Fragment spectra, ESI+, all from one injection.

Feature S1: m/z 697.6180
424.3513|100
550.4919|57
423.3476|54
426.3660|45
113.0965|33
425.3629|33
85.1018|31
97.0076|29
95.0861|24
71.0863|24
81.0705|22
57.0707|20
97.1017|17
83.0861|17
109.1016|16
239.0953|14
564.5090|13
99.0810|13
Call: Composition C42H82NO6+; not identified further. The selected precursor is its M+1 isotope peak. Retention 938 s. CE 27.5.

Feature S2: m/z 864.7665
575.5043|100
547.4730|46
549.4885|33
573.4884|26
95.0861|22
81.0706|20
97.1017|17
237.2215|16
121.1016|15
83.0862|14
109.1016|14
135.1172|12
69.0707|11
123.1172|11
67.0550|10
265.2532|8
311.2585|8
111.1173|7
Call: Ion formula probably C53H102NO7+. Retention 944 s. CE 27.5.
Peak assignments: 67.0550 C5H7+ | 69.0707 C5H9+ | 81.0706 C6H9+ | 83.0862 C6H11+ | 95.0861 C7H11+ | 97.1017 C7H13+ | 109.1016 C8H13+ | 111.1173 C8H15+ | 121.1016 C9H13+ | 123.1172 C9H15+ | 135.1172 C10H15+ | 237.2215 C16H29O+ | 265.2532 C18H33O+ | 311.2585 C19H35O3+ | 547.4730 C35H63O4+ | 549.4885 C35H65O4+ | 575.5043 C37H67O4+

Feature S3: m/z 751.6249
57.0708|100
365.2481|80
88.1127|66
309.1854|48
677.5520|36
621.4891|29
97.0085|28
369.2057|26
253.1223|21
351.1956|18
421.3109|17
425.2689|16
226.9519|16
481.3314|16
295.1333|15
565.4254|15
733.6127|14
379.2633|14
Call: Ion formula probably C49H83O5+. Retention 945 s. CE 27.5.
Peak assignments: 57.0708 C4H9+ | 295.1333 C19H19O3+ | 309.1854 C21H25O2+ | 351.1956 C23H27O3+ | 365.2481 C25H33O2+ | 379.2633 C26H35O2+ | 421.3109 C29H41O2+ | 425.2689 C27H37O4+ | 481.3314 C31H45O4+ | 565.4254 C37H57O4+ | 621.4891 C41H65O4+ | 677.5520 C45H73O4+ (C4H10O lost)

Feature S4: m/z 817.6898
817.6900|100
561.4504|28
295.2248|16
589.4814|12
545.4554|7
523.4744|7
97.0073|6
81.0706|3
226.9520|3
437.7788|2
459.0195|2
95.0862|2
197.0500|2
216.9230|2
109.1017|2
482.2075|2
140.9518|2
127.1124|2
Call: Ion formula probably C49H94NaO7+. Retention 959 s. CE 27.5.
Peak assignments: 81.0706 C6H9+ | 95.0862 C7H11+ | 109.1017 C8H13+ | 127.1124 C8H15O+ | 295.2248 C16H32NaO3+ | 523.4744 C33H63O4+ | 545.4554 C33H62NaO4+ | 561.4504 C33H62NaO5+ | 589.4814 C35H66NaO5+ | 817.6900 precursor

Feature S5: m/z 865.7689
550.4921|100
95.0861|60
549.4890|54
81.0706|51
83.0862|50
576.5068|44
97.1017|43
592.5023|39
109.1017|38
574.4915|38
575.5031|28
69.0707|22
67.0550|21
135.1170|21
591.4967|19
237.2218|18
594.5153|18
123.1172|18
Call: Composition C53H102NO7+; not identified further. Likely class: Glycerolipids. The selected precursor is its M+1 isotope peak. Retention 967 s. CE 27.5.

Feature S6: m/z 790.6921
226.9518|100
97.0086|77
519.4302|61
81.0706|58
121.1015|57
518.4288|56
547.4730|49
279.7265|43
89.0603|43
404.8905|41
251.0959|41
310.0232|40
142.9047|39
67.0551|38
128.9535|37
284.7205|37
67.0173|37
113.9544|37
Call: Ion formula probably C49H92NO6+. Retention 970 s. CE 27.5.

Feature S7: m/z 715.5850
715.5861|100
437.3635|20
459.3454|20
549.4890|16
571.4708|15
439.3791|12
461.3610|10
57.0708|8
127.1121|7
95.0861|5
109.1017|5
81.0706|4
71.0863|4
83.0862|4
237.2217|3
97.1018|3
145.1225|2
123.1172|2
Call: Ion formula probably C43H80NaO6+. Retention 971 s. CE 27.5.
Peak assignments: 57.0708 C4H9+ | 71.0863 C5H11+ | 81.0706 C6H9+ | 83.0862 C6H11+ | 95.0861 C7H11+ | 97.1018 C7H13+ | 109.1017 C8H13+ | 123.1172 C9H15+ | 127.1121 C8H15O+ | 145.1225 C8H17O2+ | 237.2217 C16H29O+ | 459.3454 C27H48NaO4+ | 461.3610 C27H50NaO4+ | 571.4708 C35H64NaO4+ | 715.5861 precursor

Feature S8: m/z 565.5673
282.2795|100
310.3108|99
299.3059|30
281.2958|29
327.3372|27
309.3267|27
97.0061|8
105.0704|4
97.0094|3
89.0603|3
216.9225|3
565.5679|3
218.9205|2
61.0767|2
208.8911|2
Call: [M+H]+ of C36H72N2O2; probably N-[2-(hexadecanoylamino)ethyl]octadecanamide, CCCCCCCCCCCCCCCCCC(=O)NCCNC(=O)CCCCCCCCCCCCCCC or a near isomer. Retention 975 s. CE 27.5.
Peak assignments: 105.0704 C8H9+ | 281.2958 C18H37N2+ | 282.2795 C18H36NO+ | 299.3059 C18H39N2O+ | 309.3267 C20H41N2+ | 310.3108 C20H40NO+ | 327.3372 C20H43N2O+ | 565.5679 precursor
Chance of each structure for C36H72N2O2 [M+H]+: N-[2-(hexadecanoylamino)ethyl]octadecanamide, CCCCCCCCCCCCCCCCCC(=O)NCCNC(=O)CCCCCCCCCCCCCCC, p=0.73 | other, p=0.27

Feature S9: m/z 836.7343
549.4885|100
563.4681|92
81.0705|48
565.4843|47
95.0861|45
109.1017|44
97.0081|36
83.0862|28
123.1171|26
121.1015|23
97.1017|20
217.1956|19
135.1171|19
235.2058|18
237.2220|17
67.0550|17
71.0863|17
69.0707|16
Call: Ion formula probably C51H98NO7+. Retention 990 s. CE 27.5.
Peak assignments: 67.0550 C5H7+ | 69.0707 C5H9+ | 71.0863 C5H11+ | 81.0705 C6H9+ | 83.0862 C6H11+ | 95.0861 C7H11+ | 97.1017 C7H13+ | 109.1017 C8H13+ | 121.1015 C9H13+ | 123.1171 C9H15+ | 135.1171 C10H15+ | 217.1956 C16H25+ | 235.2058 C16H27O+ | 237.2220 C16H29O+ | 549.4885 C35H65O4+ | 563.4681 C35H63O5+ | 565.4843 C35H65O5+

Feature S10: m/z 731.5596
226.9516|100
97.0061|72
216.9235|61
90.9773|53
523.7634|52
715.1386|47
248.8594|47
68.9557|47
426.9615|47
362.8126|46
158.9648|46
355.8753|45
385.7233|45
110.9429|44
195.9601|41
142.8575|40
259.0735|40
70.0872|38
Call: Composition C43H80KO6+; not identified further. This ion alone may not settle the call. Much of the strong signal is not assigned to this ion. Retention 996 s. CE 27.5.

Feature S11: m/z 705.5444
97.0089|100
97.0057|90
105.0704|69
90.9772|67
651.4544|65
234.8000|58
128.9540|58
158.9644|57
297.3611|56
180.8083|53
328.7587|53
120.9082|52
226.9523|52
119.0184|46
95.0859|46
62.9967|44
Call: Composition C41H78KO6+; not identified further. This ion alone may not settle the call. Much of the strong signal is not assigned to this ion. Retention 999 s. CE 27.5.

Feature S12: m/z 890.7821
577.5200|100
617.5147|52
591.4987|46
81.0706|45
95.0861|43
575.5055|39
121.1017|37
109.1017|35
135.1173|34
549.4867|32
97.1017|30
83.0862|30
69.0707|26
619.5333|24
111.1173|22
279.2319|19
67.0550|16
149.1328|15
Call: Ion formula probably C55H104NO7+. Retention 999 s. CE 27.5.
Peak assignments: 67.0550 C5H7+ | 69.0707 C5H9+ | 81.0706 C6H9+ | 83.0862 C6H11+ | 95.0861 C7H11+ | 97.1017 C7H13+ | 109.1017 C8H13+ | 111.1173 C8H15+ | 121.1017 C9H13+ | 135.1173 C10H15+ | 149.1328 C11H17+ | 279.2319 C18H31O2+ | 575.5055 C37H67O4+ | 577.5200 C37H69O4+ | 591.4987 C37H67O5+ | 617.5147 C39H69O5+ | 619.5333 C39H71O5+

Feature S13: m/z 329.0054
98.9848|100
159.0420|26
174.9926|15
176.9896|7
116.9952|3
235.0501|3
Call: Ion formula probably C9H19Cl3O4P+. The selected precursor is its M+2 isotope peak. Retention 1005 s. CE 27.5.

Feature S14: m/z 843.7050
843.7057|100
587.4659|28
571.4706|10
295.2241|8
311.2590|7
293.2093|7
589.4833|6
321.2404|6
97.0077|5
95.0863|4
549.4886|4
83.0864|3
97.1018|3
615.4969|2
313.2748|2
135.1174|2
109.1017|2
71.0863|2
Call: Ion formula probably C51H96NaO7+. Retention 1021 s. CE 27.5.
Peak assignments: 71.0863 C5H11+ | 83.0864 C6H11+ | 95.0863 C7H11+ | 97.1018 C7H13+ | 109.1017 C8H13+ | 135.1174 C10H15+ | 293.2093 C16H30NaO3+ | 311.2590 C19H35O3+ | 313.2748 C19H37O3+ | 321.2404 C18H34NaO3+ | 571.4706 C35H64NaO4+ | 587.4659 C35H64NaO5+ | 615.4969 C37H68NaO5+ | 843.7057 precursor

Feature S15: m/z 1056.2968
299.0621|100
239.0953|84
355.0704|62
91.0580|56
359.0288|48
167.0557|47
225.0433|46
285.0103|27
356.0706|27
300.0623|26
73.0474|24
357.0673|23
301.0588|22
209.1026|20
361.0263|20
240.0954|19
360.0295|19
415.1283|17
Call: Reads as siloxane background ion. Retention 1033 s. CE 27.5.

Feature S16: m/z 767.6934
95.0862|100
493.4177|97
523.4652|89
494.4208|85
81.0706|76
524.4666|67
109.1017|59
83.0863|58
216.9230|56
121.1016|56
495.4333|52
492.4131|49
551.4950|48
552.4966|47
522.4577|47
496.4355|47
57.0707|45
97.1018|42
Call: Small ions: 121.1016 C9H13+, 109.1017 C8H13+, 97.1018 C7H13+, 95.0862 C7H11+, 83.0863 C6H11+, 81.0706 C6H9+, 57.0707 C4H9+. No confident formula. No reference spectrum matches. Retention 1038 s. CE 27.5.

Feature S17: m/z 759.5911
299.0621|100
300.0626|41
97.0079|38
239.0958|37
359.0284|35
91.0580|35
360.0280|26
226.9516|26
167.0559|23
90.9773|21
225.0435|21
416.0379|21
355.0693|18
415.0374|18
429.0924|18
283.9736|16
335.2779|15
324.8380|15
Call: Reads as siloxane background ion. This scan alone may not settle the call. Retention 1053 s. CE 27.5.

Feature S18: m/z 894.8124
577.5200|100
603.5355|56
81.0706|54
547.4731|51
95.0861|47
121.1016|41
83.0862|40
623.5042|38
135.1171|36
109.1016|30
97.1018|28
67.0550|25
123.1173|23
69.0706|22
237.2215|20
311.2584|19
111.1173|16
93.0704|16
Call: Ion formula probably C55H108NO7+. The spectrum may be mixed. Retention 1076 s. CE 27.5.
Peak assignments: 67.0550 C5H7+ | 69.0706 C5H9+ | 81.0706 C6H9+ | 83.0862 C6H11+ | 93.0704 C7H9+ | 95.0861 C7H11+ | 97.1018 C7H13+ | 109.1016 C8H13+ | 111.1173 C8H15+ | 121.1016 C9H13+ | 123.1173 C9H15+ | 135.1171 C10H15+ | 237.2215 C16H29O+ | 311.2584 C19H35O3+ | 577.5200 C37H69O4+

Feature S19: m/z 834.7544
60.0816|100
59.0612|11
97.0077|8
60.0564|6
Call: Small ions: 60.0816 C3H10N+, 59.0612 C2H7N2+. No confident formula. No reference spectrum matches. Retention 1095 s. CE 27.5.

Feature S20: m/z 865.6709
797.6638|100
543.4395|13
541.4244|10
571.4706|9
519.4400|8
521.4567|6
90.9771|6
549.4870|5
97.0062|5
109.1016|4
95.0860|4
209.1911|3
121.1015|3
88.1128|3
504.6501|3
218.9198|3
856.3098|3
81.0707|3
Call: Ion formula probably C53H94KO6+. This ion alone may not settle the call. Retention 1109 s. CE 27.5.

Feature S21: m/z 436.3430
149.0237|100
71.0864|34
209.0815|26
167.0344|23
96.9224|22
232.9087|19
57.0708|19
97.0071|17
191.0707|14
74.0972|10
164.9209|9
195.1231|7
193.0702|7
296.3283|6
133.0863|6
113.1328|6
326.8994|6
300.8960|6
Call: [M+NH4]+ of C26H42O4; a weak lead is Diisononyl phthalate, CC(C)CCCCCCOC(=O)c1ccccc1C(=O)OCCCCCCC(C)C or something close to it. Likely class: Benzene and substituted derivatives. Retention 1133 s. CE 27.5.
Peak assignments: 57.0708 C4H9+ | 71.0864 C5H11+ | 113.1328 C8H17+ | 149.0237 C8H5O3+ | 167.0344 C8H7O4+ | 191.0707 C11H11O3+ | 209.0815 C11H13O4+
Chance of each structure for C26H42O4 [M+NH4]+: Diisononyl phthalate, CC(C)CCCCCCOC(=O)c1ccccc1C(=O)OCCCCCCC(C)C, p=0.26 | 3-O-pentadecyl 1-O-propyl benzene-1,3-dicarboxylate, CCCCCCCCCCCCCCCOC(=O)c1cccc(C(=O)OCCC)c1, p=0.03 | Dinonyl phthalate, CCCCCCCCCOC(=O)c1ccccc1C(=O)OCCCCCCCCC, p=0.03 | Octyl decyl phthalate, CCCCCCCCCCOC(=O)c1ccccc1C(=O)OCCCCCCCC, p=0.03 | other, p=0.65

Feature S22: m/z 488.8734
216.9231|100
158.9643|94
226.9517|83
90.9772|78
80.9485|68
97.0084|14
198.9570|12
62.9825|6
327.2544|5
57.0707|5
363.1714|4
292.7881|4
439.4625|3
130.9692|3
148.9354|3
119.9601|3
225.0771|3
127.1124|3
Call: Reads as inorganic or metal-containing ion. Retention 1133 s. CE 27.5.

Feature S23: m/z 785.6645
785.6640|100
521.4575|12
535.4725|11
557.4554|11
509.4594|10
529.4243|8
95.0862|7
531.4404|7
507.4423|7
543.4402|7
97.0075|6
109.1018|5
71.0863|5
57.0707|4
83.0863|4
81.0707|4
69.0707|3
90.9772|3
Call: Likely formula C48H90O6 ([M+Na]+, ion C48H90NaO6+). Likely class: Glycerolipids. Retention 1133 s. CE 27.5.
Peak assignments: 57.0707 C4H9+ | 69.0707 C5H9+ | 71.0863 C5H11+ | 81.0707 C6H9+ | 83.0863 C6H11+ | 95.0862 C7H11+ | 109.1018 C8H13+ | 509.4594 C32H61O4+ | 529.4243 C32H58NaO4+ | 531.4404 C32H60NaO4+ | 543.4402 C33H60NaO4+ | 557.4554 C34H62NaO4+ | 785.6640 precursor

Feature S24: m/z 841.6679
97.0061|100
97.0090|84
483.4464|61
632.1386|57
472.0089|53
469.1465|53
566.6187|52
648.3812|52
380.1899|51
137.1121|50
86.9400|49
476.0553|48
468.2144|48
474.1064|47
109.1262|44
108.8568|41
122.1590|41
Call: Ion formula probably C51H94KO6+. This ion alone may not settle the call. Much of the strong signal is not assigned to this ion. Retention 1149 s. CE 27.5.

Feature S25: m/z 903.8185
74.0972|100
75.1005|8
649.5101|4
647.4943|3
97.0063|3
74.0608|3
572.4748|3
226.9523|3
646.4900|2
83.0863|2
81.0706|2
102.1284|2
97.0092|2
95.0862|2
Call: Ion formula probably C57H108NO6+. The selected precursor is its M+1 isotope peak. Retention 1149 s. CE 27.5.

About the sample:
Organism: Homo sapiens
Mass spectrometer: Thermo Q Exactive Orbitrap
Sample: method: hexane phase; reversed phase C18; positive mode; extract: hexane phase; treatment: adipogenic differentiation cocktail; material: Adipocyte spheroids; time: day 19; strain: TERT-hWA
Data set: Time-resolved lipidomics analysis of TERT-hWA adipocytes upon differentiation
